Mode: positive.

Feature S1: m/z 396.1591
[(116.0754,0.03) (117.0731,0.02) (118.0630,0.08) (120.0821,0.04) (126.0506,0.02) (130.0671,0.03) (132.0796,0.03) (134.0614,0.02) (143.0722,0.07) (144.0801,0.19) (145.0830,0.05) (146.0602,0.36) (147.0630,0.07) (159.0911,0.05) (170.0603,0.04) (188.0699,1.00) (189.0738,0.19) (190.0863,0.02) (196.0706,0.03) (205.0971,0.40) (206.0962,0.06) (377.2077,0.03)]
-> By mass alone: 159.0911 C10H11N2+, 144.0801 C10H10N+. Candidate ion formulas, none certain: C18H26N3O5S+ (71% of fragment height). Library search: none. RT 0.9 min.

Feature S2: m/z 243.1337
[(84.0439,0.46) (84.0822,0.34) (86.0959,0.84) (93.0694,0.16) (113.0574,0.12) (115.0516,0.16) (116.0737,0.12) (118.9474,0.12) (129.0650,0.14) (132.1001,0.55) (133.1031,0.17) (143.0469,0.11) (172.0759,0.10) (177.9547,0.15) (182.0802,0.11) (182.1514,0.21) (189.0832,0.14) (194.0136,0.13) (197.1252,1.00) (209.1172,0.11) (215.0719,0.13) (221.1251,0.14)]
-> Ion C11H19N2O4+, likely [M+H]+ of C11H18N2O4; structure open. RT 2.2 min.

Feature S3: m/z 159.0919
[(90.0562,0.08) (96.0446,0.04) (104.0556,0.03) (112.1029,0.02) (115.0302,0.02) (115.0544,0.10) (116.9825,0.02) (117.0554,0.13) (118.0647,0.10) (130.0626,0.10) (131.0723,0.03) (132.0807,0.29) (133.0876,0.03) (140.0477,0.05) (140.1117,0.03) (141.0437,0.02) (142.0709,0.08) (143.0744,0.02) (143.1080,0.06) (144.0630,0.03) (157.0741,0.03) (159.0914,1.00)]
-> The ion is C10H11N2+. A better scan would help confirm this. RT 0.8 min.

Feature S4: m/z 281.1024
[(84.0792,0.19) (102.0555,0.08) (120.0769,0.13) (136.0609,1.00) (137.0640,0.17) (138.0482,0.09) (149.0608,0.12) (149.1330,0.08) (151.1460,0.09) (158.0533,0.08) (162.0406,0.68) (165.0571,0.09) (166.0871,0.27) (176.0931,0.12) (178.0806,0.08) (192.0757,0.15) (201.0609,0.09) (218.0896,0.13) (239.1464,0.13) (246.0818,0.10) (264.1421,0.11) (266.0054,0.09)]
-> Losses from the precursor: C5H8O4 to 149.0608. By mass alone: 102.0555 C4H8NO2+. No formula scored well. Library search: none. RT 0.9 min.

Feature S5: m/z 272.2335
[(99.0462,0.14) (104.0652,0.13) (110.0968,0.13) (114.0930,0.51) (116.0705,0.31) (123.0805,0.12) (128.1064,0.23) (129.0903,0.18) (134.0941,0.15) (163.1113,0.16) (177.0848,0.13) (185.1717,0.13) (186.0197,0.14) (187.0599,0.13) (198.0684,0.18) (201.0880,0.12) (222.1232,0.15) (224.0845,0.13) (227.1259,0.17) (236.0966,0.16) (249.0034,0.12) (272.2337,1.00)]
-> By mass alone: 116.0705 C5H10NO2+, 110.0968 C7H12N+. No formula scored well. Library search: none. RT 1.0 min.

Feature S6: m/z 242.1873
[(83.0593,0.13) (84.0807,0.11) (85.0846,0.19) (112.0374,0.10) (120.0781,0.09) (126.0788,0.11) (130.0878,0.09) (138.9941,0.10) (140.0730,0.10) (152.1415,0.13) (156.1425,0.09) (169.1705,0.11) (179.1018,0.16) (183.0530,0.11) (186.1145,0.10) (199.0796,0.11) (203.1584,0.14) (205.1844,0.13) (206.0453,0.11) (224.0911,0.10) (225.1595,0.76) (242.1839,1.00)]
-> By mass alone: 169.1705 C10H21N2+, 84.0807 C5H10N+. No formula scored well. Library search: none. RT 0.6 min.

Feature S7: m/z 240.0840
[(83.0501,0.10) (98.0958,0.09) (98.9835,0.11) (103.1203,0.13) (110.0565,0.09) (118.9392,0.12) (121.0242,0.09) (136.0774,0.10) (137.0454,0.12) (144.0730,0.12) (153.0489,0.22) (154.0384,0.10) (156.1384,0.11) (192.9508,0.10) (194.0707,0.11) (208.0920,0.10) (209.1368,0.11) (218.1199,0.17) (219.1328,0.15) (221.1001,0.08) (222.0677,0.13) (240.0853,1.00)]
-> The ion is C9H15NNaO5+. Another ion of the same compound would help confirm this. RT 0.7 min.

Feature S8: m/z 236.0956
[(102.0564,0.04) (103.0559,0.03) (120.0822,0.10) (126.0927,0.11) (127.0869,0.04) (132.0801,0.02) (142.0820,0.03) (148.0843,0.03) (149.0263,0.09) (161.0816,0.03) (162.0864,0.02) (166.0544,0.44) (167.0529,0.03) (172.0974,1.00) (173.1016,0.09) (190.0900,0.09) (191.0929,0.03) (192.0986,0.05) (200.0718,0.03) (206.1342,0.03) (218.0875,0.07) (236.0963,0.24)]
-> Ion C9H18NO4S+, likely [M+H]+ of C9H17NO4S; structure open. Class: Carboxylic acids and derivatives. RT 0.6 min.
Chance of each structure for C9H17NO4S [M+H]+: CCCC(=O)NC(CCS(C)=O)C(=O)O (in silico) (0.11) | CC(C)C(=O)NC(CCS(C)=O)C(=O)O (in silico) (0.10) | something else (0.79)
Fragment ions: m/z 149.0263 C5H9O3S+ (C4H9NO lost) | m/z 172.0974 C8H14NO3+ (CH4OS lost) | m/z 190.0900 C8H16NO2S+ (CH2O2 lost) | m/z 236.0963 C9H18NO4S+ (precursor)

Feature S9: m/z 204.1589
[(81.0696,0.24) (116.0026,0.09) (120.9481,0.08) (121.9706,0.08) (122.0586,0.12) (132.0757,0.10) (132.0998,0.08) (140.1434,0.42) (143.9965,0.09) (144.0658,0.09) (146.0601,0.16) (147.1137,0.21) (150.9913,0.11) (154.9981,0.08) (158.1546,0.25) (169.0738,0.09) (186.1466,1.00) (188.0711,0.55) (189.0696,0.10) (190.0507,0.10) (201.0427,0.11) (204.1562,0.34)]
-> Ion formula probably C10H22NO3+. This spectrum alone may not be enough to confirm it. RT 1.1 min.

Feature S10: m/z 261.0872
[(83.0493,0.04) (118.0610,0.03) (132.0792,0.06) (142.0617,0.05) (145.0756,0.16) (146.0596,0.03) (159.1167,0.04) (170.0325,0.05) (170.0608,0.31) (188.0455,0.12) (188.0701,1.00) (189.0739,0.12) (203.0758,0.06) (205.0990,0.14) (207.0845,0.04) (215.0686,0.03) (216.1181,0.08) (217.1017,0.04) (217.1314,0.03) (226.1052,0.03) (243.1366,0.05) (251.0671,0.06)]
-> Ion formula probably C13H13N2O4+. RT 1.5 min.
Chance of each structure for C13H12N2O4 [M+H]+: O=C(O)C1Cc2c([nH]c3ccccc23)C(C(=O)O)N1 (0.20) | something else (0.80)
Fragment ions: m/z 83.0493 C5H7O+ | m/z 145.0756 C9H9N2+ | m/z 170.0608 C11H8NO+ (C2H5NO3 lost) | m/z 188.0701 C11H10NO2+ (C2H3NO2 lost)

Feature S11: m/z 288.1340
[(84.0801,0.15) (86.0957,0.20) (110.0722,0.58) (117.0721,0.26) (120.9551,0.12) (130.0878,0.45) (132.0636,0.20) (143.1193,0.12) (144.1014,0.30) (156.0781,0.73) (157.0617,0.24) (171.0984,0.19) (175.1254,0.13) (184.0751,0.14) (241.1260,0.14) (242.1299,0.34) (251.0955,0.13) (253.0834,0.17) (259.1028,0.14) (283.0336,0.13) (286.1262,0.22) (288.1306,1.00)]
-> No formula scored well. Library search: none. RT 1.6 min.

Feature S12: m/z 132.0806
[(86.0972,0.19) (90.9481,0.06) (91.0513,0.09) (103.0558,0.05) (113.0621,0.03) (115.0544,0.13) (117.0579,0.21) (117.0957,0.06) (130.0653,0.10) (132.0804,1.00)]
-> The ion is C9H10N+. May be an in-source fragment. RT 0.9 min.

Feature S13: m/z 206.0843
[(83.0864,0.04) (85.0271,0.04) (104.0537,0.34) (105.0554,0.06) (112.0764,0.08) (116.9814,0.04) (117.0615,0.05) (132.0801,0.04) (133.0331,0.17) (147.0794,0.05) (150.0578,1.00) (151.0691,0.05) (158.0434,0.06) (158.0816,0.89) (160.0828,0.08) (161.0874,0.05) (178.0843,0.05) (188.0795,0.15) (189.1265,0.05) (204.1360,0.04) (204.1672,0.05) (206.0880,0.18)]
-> Ion C8H16NO3S+, likely [M+H]+ of C8H15NO3S; structure open. A better scan would help confirm this. RT 1.8 min.
Chance of each structure for C8H15NO3S [M+H]+: N-propanoyl-methionine, CCC(=O)NC(CCSC)C(=O)O (0.41) | something else (0.59)
Fragment ions: m/z 104.0537 C4H10NS+ | m/z 112.0764 C6H10NO+ (C2H6O2S lost) | m/z 150.0578 C5H12NO2S+ (C3H4O lost) | m/z 158.0816 C7H12NO3+ (CH4S lost)

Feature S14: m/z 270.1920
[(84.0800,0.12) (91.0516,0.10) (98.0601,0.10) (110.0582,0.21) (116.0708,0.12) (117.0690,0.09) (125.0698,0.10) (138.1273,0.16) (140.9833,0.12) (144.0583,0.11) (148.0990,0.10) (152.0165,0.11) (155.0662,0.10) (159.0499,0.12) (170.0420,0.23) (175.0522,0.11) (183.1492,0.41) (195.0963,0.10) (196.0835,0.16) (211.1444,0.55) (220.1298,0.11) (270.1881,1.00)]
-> By mass alone: 138.1273 C9H16N+. No formula scored well. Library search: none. RT 0.8 min.

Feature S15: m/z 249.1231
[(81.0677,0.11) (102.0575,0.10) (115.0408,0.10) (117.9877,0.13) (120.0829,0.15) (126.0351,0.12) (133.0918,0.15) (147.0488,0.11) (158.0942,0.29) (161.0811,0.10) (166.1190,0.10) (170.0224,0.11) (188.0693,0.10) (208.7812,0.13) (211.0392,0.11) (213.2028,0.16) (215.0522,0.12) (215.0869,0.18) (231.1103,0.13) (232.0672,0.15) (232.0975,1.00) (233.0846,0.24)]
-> The ion is C13H17N2O3+. Some main peaks are unassigned, so the spectrum may be mixed. RT 1.0 min.

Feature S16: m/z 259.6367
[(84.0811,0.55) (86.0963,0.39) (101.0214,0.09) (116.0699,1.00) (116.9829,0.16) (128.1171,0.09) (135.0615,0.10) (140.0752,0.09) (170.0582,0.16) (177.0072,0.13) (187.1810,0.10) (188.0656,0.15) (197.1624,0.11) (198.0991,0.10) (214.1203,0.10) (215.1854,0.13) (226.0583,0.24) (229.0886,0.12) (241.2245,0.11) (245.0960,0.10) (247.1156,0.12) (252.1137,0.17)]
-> No formula scored well. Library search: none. RT 1.7 min.

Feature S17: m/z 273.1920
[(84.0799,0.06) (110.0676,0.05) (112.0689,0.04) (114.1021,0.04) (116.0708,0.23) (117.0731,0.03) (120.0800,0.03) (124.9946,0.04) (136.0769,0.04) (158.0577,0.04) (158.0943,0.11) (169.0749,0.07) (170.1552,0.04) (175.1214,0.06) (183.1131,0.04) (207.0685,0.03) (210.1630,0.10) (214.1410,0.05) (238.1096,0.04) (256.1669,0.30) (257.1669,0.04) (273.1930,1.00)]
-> Ion C12H25N4O3+, likely [M+H]+ of C12H24N4O3; structure open. RT 2.1 min.

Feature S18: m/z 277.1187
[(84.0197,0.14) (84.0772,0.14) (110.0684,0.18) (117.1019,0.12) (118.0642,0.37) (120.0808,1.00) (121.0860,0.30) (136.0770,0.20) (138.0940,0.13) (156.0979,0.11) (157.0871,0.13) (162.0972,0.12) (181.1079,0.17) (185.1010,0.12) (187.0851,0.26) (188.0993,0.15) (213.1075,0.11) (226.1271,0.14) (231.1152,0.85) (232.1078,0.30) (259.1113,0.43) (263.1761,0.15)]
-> Ion C14H17N2O4+, likely [M+H]+ of C14H16N2O4; structure open. RT 2.1 min.

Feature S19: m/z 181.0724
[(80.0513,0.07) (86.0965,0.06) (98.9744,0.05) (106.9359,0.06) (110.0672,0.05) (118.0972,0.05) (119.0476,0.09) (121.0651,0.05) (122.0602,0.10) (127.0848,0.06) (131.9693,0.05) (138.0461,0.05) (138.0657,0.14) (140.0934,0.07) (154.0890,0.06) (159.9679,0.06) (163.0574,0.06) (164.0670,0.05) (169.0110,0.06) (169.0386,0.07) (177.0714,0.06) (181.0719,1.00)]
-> Ion formula probably C7H9N4O2+. RT 0.6 min.

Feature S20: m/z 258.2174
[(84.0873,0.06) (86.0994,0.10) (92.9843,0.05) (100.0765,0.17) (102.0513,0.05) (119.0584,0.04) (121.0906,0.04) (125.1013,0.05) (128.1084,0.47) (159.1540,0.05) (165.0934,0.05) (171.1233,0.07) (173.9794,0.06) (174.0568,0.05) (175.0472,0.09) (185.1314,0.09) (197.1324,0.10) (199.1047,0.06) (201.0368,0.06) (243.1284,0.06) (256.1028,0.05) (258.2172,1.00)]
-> Ion formula probably C13H28N3O2+. This spectrum alone may not be enough to confirm it. RT 0.6 min.

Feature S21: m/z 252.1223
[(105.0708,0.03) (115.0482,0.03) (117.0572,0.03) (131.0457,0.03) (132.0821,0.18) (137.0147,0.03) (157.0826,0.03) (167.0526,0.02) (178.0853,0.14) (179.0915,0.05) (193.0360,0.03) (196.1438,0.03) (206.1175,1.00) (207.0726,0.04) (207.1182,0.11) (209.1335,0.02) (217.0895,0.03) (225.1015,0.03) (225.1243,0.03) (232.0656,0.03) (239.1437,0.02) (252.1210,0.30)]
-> Ion C13H18NO4+, likely [M+H]+ of C13H17NO4; structure open. A better scan would help confirm this. RT 2.0 min.
Fragment ions: m/z 178.0853 C10H12NO2+ (C3H6O2 lost) | m/z 206.1175 C12H16NO2+ (CH2O2 lost) | m/z 252.1210 C13H18NO4+ (precursor)

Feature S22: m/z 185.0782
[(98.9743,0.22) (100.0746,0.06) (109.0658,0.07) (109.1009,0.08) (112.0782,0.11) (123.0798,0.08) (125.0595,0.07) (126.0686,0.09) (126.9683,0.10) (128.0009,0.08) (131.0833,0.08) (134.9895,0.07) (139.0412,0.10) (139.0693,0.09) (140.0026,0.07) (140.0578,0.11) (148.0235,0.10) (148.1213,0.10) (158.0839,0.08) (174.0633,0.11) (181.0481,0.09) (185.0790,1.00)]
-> Losses from the precursor: CH3NO to 140.0578. No formula scored well. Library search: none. RT 1.2 min.

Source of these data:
Organism: Homo sapiens
Mass spectrometer: maXis
Extract: methanol-water (1:1)
Clinical group: healthy
Material: feces
Method: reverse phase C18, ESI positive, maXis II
Dataset: twin study
Accession: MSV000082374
